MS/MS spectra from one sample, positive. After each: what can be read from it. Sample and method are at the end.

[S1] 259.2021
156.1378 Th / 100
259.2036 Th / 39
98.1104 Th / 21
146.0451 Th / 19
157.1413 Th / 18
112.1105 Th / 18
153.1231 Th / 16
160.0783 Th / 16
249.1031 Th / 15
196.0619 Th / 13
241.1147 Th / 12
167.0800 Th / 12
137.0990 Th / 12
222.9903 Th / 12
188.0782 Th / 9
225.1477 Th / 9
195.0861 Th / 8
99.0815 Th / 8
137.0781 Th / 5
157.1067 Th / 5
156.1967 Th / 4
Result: Low-mass fragments fit 112.1105 C7H14N+, 99.0815 C6H11O+. Formula candidates: C13H27N2O3+, score 0.12. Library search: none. tR 2.2 min.

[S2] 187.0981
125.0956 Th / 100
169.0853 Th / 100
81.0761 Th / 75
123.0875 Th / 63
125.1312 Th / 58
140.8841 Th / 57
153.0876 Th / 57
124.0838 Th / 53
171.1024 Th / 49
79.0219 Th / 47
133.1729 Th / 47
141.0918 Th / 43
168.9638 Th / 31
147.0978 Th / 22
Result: Losses from the precursor: CH2O2 to 141.0918. Low-mass fragments fit 141.0918 C8H13O2+. Formula: undetermined. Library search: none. tR 2.6 min.

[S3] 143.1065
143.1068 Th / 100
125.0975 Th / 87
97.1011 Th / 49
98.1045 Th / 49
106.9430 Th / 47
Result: Composition C8H15O2+; not identified further. A better scan would help confirm this. tR 2.8 min.

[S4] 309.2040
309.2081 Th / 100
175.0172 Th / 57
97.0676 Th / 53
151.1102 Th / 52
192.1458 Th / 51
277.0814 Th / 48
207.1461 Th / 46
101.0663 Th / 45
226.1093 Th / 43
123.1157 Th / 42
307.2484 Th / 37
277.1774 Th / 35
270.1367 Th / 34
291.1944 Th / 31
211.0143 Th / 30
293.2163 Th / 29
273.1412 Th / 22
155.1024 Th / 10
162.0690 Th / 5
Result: Losses from the precursor: H2O to 291.1944, CH4O to 277.1774. Formula: undetermined. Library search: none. tR 4.4 min.

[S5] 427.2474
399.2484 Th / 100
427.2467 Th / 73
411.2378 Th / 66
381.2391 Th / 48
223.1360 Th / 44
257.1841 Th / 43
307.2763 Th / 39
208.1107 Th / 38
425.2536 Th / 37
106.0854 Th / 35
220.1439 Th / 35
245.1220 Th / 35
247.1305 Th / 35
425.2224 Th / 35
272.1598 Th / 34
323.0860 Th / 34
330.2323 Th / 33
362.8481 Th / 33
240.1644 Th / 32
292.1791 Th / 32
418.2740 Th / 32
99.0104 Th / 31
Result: Losses from the precursor: CH2O2 to 381.2391. Low-mass fragments fit 106.0854 C4H12NO2+. Formula: undetermined. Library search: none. tR 4.7 min.

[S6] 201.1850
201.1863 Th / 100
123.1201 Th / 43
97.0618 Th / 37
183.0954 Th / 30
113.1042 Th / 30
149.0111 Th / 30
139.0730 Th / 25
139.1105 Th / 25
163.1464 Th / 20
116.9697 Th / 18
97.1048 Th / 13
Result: Tentative composition C12H25O2+. Another ion of the same compound would help confirm this. Much of the strong signal is not assigned to this ion. tR 5.5 min.

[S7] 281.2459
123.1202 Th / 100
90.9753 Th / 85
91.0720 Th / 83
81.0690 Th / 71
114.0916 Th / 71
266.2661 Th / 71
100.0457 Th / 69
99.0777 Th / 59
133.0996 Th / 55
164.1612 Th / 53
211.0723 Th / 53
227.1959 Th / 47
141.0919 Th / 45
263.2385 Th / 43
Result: Tentative composition C18H33O2+. A better scan would help confirm this. tR 5.7 min.

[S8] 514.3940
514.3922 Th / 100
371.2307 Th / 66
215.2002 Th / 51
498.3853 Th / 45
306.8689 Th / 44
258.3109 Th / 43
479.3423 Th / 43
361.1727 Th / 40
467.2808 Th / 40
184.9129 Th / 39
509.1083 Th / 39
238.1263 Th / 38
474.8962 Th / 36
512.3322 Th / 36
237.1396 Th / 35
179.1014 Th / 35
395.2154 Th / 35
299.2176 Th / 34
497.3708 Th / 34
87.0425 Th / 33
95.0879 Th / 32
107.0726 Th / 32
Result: Tentative composition C25H56NO9+. A better scan would help confirm this. Much of the strong signal is not assigned to this ion. tR 5.7 min.

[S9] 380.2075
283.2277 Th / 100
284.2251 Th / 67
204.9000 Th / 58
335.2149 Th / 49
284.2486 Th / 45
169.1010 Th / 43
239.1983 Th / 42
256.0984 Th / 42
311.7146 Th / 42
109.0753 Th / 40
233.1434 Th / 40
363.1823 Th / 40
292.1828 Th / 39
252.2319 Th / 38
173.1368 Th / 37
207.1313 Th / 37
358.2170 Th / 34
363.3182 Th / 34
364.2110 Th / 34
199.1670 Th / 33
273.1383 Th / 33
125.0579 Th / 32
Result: Tentative composition C15H35NNaO6S+. Another ion of the same compound would help confirm this. tR 5.8 min.

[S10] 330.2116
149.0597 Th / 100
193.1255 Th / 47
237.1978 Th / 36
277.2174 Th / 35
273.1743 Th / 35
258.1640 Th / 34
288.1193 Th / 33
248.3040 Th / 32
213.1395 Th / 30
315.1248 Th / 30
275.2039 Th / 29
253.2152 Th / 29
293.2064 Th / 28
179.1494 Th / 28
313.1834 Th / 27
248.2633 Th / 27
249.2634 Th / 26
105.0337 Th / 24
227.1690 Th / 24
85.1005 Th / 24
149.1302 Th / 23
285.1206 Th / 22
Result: Losses from the precursor: NH3 to 313.1834. Low-mass fragments fit 85.1005 C6H13+. Formula: undetermined. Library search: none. tR 6.0 min.

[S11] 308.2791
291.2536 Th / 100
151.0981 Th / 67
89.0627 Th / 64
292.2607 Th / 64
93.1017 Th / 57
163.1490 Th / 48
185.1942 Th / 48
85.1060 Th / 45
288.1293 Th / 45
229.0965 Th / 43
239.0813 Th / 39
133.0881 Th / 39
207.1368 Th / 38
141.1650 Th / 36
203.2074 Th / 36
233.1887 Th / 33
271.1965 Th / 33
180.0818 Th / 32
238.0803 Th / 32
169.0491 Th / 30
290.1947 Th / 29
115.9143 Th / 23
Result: Losses from the precursor: NH3 to 291.2536. Formula: undetermined. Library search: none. tR 6.1 min.

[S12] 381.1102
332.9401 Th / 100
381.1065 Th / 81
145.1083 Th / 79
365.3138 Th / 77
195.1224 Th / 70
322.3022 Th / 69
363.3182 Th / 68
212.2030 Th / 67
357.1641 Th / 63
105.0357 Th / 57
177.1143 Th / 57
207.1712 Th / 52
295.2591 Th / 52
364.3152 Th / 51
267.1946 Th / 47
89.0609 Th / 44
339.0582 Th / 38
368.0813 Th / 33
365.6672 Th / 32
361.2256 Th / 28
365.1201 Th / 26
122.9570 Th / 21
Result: Tentative composition C20H22KO5+. Another ion of the same compound would help confirm this. Much of the strong signal is not assigned to this ion. tR 6.3 min.

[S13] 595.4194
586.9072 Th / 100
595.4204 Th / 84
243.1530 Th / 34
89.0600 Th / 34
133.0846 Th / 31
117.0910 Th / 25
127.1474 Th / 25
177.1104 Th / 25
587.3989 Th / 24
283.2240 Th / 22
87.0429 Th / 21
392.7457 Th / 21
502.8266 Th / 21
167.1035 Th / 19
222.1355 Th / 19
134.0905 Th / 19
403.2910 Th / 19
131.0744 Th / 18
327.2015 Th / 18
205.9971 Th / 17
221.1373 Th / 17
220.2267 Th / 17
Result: Low-mass fragments fit 127.1474 C9H19+, 89.0600 C4H9O2+, 87.0429 C4H7O2+. Commonly read as 89.0600 (polyethylene glycol unit), though other structures fit. Formula: undetermined. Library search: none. tR 6.6 min.

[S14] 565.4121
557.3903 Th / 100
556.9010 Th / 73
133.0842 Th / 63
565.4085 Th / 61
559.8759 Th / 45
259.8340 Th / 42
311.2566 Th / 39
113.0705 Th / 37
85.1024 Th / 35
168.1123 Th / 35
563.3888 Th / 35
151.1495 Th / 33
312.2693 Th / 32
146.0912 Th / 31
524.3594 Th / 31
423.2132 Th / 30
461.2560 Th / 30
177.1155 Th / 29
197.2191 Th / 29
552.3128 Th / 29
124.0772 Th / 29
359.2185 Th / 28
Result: Low-mass fragments fit 146.0912 C5H12N3O2+, 85.1024 C6H13+. Formula: undetermined. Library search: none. tR 7.3 min.

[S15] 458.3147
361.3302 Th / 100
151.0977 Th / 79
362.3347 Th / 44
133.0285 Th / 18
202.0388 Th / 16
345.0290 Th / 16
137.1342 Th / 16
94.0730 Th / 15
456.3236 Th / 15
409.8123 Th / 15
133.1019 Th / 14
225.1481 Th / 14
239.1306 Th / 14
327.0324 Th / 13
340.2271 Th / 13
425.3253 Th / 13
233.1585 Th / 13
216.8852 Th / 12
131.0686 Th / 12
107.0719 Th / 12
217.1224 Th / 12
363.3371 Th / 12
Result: Low-mass fragments fit 133.1019 C10H13+. Formula: undetermined. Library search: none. tR 7.5 min.

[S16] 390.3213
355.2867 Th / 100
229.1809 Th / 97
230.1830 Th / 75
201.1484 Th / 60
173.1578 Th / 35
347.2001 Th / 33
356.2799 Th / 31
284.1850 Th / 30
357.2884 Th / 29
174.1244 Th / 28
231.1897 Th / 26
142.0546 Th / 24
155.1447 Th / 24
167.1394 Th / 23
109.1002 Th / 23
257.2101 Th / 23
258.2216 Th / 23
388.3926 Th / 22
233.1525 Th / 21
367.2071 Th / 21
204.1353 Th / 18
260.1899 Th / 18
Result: Tentative composition C21H44NO5+. tR 7.9 min.

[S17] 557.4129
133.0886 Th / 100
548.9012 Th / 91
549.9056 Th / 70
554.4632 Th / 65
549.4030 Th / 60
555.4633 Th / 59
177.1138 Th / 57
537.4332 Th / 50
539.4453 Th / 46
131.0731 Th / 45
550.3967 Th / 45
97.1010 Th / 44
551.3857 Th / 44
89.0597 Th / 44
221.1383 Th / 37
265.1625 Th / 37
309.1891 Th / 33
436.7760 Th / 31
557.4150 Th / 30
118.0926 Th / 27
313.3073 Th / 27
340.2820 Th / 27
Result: Low-mass fragments fit 97.1010 C7H13+, 89.0597 C4H9O2+. Commonly read as 89.0597 (polyethylene glycol unit), though other structures fit. Formula: undetermined. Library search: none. tR 8.0 min.

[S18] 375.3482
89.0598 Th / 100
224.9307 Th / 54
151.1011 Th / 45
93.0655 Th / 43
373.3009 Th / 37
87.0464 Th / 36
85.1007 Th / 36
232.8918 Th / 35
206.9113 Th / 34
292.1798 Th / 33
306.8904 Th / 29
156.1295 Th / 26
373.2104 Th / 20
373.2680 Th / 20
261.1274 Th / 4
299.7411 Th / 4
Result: Tentative composition C22H47O4+. A better scan would help confirm this. Much of the strong signal is not assigned to this ion. tR 8.3 min.

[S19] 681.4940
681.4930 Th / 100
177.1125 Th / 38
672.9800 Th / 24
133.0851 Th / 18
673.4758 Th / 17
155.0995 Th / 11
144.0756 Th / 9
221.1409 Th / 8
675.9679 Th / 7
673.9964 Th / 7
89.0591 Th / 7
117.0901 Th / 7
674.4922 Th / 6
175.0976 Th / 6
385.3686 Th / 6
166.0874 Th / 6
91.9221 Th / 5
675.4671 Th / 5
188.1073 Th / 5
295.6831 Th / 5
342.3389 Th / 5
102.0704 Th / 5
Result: Low-mass fragments fit 144.0756 C5H10N3O2+, 89.0591 C4H9O2+. Commonly read as 89.0591 (polyethylene glycol unit), though other structures fit. Formula: undetermined. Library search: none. tR 8.4 min.

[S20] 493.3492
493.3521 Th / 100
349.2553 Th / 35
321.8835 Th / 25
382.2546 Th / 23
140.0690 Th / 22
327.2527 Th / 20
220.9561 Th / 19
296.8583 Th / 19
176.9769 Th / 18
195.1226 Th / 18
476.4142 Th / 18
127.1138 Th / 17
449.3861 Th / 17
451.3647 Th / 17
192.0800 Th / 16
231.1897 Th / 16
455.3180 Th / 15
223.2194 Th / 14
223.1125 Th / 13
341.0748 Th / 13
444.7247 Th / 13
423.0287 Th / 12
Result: Tentative composition C27H50NaO6+. Another ion of the same compound would help confirm this. Much of the strong signal is not assigned to this ion. tR 9.2 min.

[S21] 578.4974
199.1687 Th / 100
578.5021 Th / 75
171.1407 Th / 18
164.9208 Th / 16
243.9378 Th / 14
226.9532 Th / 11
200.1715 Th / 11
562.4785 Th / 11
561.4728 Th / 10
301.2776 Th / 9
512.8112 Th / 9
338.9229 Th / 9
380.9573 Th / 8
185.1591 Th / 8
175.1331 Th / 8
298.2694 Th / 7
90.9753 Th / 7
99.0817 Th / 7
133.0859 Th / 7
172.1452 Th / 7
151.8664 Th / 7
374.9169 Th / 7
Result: Low-mass fragments fit 99.0817 C6H11O+. Formula candidates: C32H68NO7+, score 0.15. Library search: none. tR 9.5 min.

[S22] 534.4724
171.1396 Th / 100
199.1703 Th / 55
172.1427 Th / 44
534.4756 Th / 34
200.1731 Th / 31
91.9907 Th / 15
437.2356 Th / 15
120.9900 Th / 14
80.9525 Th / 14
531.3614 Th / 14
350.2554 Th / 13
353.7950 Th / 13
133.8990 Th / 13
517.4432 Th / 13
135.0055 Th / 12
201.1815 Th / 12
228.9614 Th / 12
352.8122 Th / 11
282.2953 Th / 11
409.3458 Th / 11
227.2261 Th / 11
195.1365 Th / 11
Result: Losses from the precursor: NH3 to 517.4432. Formula: undetermined. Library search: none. tR 9.6 min.

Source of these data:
Source: Homo sapiens
Mass spectrometer: maXis
Study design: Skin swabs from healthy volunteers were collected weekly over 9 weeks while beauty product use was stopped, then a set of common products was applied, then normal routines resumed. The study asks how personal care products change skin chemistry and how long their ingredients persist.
Sample metadata: treatment: personal products resumed; clinical group: healthy; time: week 9; method: C18 positive ESI, maXis Q-TOF; material: skin swab, Arm
Project: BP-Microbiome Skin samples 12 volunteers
